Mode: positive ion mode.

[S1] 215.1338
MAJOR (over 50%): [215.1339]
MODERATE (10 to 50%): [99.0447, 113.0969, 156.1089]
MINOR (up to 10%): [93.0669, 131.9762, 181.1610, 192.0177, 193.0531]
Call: Unassigned. RT 2.3 min.

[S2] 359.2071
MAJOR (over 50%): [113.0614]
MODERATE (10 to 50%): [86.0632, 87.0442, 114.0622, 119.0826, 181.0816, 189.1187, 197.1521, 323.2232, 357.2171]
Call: Low-mass fragments fit 87.0442 C4H7O2+. RT 5.1 min.

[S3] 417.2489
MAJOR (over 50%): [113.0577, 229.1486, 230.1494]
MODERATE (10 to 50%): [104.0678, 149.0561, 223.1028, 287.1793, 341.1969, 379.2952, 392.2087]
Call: Unknown. RT 5.5 min.

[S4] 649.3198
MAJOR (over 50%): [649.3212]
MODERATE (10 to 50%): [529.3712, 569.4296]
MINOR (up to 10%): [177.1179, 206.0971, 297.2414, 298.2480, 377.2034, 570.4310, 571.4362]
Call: Unassigned. RT 5.8 min.

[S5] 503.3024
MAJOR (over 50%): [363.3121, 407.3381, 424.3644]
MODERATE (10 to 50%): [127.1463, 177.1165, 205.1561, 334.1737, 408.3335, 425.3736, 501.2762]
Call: Unknown. RT 6.0 min.

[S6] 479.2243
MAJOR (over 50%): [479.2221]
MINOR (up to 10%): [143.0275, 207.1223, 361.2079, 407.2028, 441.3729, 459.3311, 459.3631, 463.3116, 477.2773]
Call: Not annotated. RT 6.2 min.

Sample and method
Species: Homo sapiens
Mass spectrometer: maXis
Preparation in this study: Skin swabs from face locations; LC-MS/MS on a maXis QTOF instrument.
Material: facial skin swab
Time: day 1, 24 hours after first use
Treatment: Colgate facial cleanser
Title: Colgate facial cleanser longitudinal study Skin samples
Tags: Facial cleanser, skin, temporal
Accession: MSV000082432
